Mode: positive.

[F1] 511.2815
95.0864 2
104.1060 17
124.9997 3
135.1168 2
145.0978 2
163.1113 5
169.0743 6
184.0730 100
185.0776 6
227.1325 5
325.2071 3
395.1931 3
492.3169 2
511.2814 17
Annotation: Fragments with one fitting formula: 104.1060 C5H14NO+. Often a marker: 104.1060 (choline); isomers are possible. Tentative formulas, best first: C26H43N2O6S+, score 0.09. Observed at 4.8 min.

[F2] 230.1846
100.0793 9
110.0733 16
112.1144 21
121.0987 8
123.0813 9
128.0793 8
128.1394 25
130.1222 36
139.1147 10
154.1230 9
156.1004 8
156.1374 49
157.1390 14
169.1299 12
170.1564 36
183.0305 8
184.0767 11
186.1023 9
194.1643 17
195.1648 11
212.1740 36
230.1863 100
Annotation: Mass differences fit H2O to 212.1740, 2 H2O to 194.1643. Tentative formulas, best first: C11H24N3O2+, score 0.48. Observed at 2.9 min.

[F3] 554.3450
104.1061 17 C5H14NO+
124.9997 4 C2H6O4P+
184.0733 100
185.0744 7
258.1097 3
384.2270 3
402.2361 7
403.2392 2
518.2274 2
518.3290 4
536.2391 6
536.2807 2
536.3328 5 C26H51NO8P+ (loss of H2O)
537.2400 3
Annotation: Ion C26H53NO9P+, likely [M+H]+ of C26H52NO9P; structure open. Estimated probability 0.95. Observed at 4.3 min.
Structure candidates for C26H52NO9P [M+H]+, most likely first: CC(=O)OC(COCCCCCCCCCCCCCCCC(=O)O)COP(=O)([O-])OCC[N+](C)(C)C 0.09; other 0.91

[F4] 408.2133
103.0544 7 C8H7+
112.0347 4
120.0803 100 C8H10N+
121.0846 11
129.1029 7 C6H13N2O+
130.0601 6 C4H8N3O2+
132.1029 5 C6H14NO2+
136.0733 4
165.1012 7 C9H13N2O+
172.0750 4
184.0750 15
188.1127 3
198.0845 4
207.1053 3
231.1091 5
233.1689 4
234.1376 7
235.1089 4
259.1070 4 C14H15N2O3+ (loss of C6H15NO3)
278.1590 11 C12H24NO6+ (loss of C8H6N2)
279.1721 4
390.1990 5 C20H28N3O5+ (loss of H2O)
Annotation: Tentative composition C20H30N3O6+. Estimated probability 0.56. Observed at 3.7 min.

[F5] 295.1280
103.0511 9 C3H7N2O2+ (loss of C11H12O3)
107.0156 5
107.0494 7 C7H7O+ (loss of C7H12N2O4)
110.0987 6
120.0800 100 C8H10N+ (loss of C6H9NO5)
121.0613 7 C3H9N2O3+ (loss of C11H10O2)
121.0816 6
125.0714 5 C6H9N2O+ (loss of C8H10O4)
131.0537 6
136.0766 19 C8H10NO+ (loss of C6H9NO4)
166.0839 14 C9H12NO2+ (loss of C5H7NO3)
176.1221 5
184.0744 11
185.0763 9
187.1346 7
208.1446 6
236.1021 6
255.1068 5
258.1512 6
263.1660 6
278.1558 5
293.1525 10
Annotation: Tentative composition C14H19N2O5+. Likely class: Carboxylic acids and derivatives. Estimated probability 0.66. Observed at 2.6 min.
Structure candidates for C14H18N2O5 [M+H]+, most likely first: Glutamylphenylalanine, NC(CCC(=O)NC(Cc1ccccc1)C(=O)O)C(=O)O 0.18; other 0.82

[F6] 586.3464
104.1059 41 C5H14NO+
125.9316 4
146.9457 4
146.9823 35
176.9926 7
184.0738 23
269.1190 7
282.2826 9
401.2635 35
402.2642 6
403.2817 21
404.2767 8 C22H39NNaO4+ (loss of C6H15O4P)
405.2983 7
525.1703 5
525.2578 28
526.2711 9
527.1611 5
527.2732 100 C25H45NaO8P+ (loss of C3H9N)
528.2709 30 C24H44NNaO8P+ (loss of C4H10)
529.2880 22 C25H47NaO8P+ (loss of C3H7N)
530.3010 5
584.3233 5
Annotation: Probably PC 20:1, C28H54NO8P, as [M+Na]+. Estimated probability 0.76. Observed at 5.4 min.

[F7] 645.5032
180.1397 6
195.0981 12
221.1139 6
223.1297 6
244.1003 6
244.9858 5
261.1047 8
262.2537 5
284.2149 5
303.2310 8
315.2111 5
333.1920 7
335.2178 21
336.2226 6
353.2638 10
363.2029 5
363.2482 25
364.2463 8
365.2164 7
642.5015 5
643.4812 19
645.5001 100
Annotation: Tentative composition C38H70NaO6+. This scan alone may not settle the call. Observed at 8.8 min.

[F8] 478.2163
104.1066 25 C5H14NO+
129.1042 4
135.1151 3
136.0775 2
146.9821 28
153.1287 4
176.9917 4 C3H7NaO5P+
184.0738 9
217.1422 3
239.1234 3
273.1671 10
295.1501 26
296.1519 4
375.1130 5 C14H25NaO8P+ (loss of C5H13NO)
419.1425 100 C16H29NaO9P+ (loss of C3H9N)
420.0773 2
420.1439 19
421.1510 3
478.2166 7 C19H38NNaO9P+ precursor
Annotation: A weak lead: LPC 11:1;O2, C19H38NO9P, [M+Na]+. Estimated probability 0.59. Observed at 3.5 min.

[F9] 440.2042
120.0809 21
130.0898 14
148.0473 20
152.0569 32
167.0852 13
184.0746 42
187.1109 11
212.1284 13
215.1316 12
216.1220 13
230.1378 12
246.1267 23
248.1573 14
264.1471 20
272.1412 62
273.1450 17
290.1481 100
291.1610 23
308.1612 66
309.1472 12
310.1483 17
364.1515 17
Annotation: Mass differences fit C5H8O4 to 308.1612. Fragments with one fitting formula: 120.0809 C8H10N+. Often a marker: 120.0809 (phenylalanine immonium); isomers are possible. Observed at 3.1 min.

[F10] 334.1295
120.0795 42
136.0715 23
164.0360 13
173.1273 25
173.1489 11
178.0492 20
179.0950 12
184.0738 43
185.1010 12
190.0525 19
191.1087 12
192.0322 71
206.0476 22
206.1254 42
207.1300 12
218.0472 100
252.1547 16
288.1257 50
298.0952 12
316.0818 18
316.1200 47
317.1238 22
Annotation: Mass differences fit H2O to 316.1200, CH2O2 to 288.1257. Observed at 3.1 min.

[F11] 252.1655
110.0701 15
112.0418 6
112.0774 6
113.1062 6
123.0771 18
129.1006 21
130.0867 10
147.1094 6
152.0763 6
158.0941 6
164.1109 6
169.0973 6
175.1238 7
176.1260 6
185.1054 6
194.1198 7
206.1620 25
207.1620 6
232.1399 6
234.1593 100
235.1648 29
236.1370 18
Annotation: Mass differences fit CH2O2 to 206.1620. Fragments with one fitting formula: 113.1062 C6H13N2+. Observed at 3.4 min.

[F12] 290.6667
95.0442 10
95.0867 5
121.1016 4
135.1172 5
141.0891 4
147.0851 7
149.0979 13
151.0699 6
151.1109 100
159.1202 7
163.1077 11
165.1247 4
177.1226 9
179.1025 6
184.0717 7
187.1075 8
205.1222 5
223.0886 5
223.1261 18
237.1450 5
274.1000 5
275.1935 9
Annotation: Not annotated. Observed at 6.5 min.

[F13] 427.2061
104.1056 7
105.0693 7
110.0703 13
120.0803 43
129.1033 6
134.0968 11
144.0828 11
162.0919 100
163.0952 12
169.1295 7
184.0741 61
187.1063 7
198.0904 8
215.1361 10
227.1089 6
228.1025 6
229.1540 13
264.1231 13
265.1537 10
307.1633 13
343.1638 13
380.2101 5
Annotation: Mass differences fit C6H10O5 to 265.1537. Fragments with one fitting formula: 129.1033 C6H13N2O+, 104.1056 C5H14NO+. Tentative formulas, best first: C19H28N6NaO4+, score 0.33; C20H31N2O8+, score 0.14. Observed at 3.2 min.

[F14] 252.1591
110.0599 7 C6H8NO+ (loss of C8H14O2)
114.0654 7
119.0835 6 C9H11+ (loss of C5H11NO3)
129.1021 15
137.0926 6
138.0678 13
138.1269 7 C9H16N+ (loss of C5H6O3)
139.0726 12
140.0448 11
145.0633 6
152.0794 6
158.0550 12
163.0753 14 C10H11O2+ (loss of C4H11NO)
166.1252 8
175.1193 8
180.1019 14 C10H14NO2+ (loss of C4H8O)
194.1166 24 C11H16NO2+ (loss of C3H6O)
201.1077 5
208.1423 26
219.1114 12
234.1556 6
236.1388 100
Annotation: Tentative composition C14H22NO3+. Estimated probability 0.54. Observed at 3.2 min.

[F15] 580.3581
104.1059 17 C5H14NO+
124.9994 2
148.0040 13
184.0724 100
185.0758 5
250.1520 2
258.1106 3
524.2798 4
525.2860 2
526.2976 10
527.3032 4
544.3047 2
562.3391 4
578.3789 3
580.3563 4 C28H55NO9P+ precursor
Annotation: Tentative composition C28H55NO9P+. Estimated probability 0.65. Observed at 5.0 min.

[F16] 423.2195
119.0478 7 C8H7O+
120.0802 25 C8H10N+
129.1053 8
136.0747 100 C8H10NO+
137.0752 14
159.0819 8
166.0893 8
181.0978 15 C9H13N2O2+
195.1482 7 C11H19N2O+
197.1322 14 C15H17+
202.0880 8
210.1127 7 C11H16NO3+
217.1006 17 C17H13+
225.1171 7 C6H17N4O5+ (loss of C14H14O)
241.1504 8 C7H21N4O5+ (loss of C13H10O)
242.1492 19 C11H20N3O3+ (loss of C9H11NO3)
243.1441 8 C10H19N4O3+ (loss of C10H12O3)
258.0750 7
259.0791 6
264.1219 10 C14H18NO4+ (loss of C6H13N3O2)
275.1115 8 C13H15N4O3+ (loss of C7H16O3)
292.1261 9 C14H18N3O4+ (loss of C6H13NO2)
Annotation: Tentative composition C20H31N4O6+. The call may need more than this one scan. Estimated probability 0.66. Observed at 2.7 min.
Structure candidates for C20H30N4O6 [M+H]+, most likely first: Glu-Lys-Phe, NCCCCC(NC(=O)C(N)CCC(=O)O)C(=O)NC(Cc1ccccc1)C(=O)O 0.14; other 0.86

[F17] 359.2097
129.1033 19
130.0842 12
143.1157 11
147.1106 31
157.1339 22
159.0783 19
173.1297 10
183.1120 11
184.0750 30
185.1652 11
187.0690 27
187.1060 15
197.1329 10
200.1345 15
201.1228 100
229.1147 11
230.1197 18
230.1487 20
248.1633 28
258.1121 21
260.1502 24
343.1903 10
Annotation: Fragments with one fitting formula: 147.1106 C6H15N2O2+, 129.1033 C6H13N2O+. Observed at 3.1 min.

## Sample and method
Source given for the study: animalia
Acquired on: maXis
Preparation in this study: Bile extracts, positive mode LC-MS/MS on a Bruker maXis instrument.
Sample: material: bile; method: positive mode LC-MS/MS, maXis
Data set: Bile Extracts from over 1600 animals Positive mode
Tags: Bile Acids, Animals, Bile Salts
MassIVE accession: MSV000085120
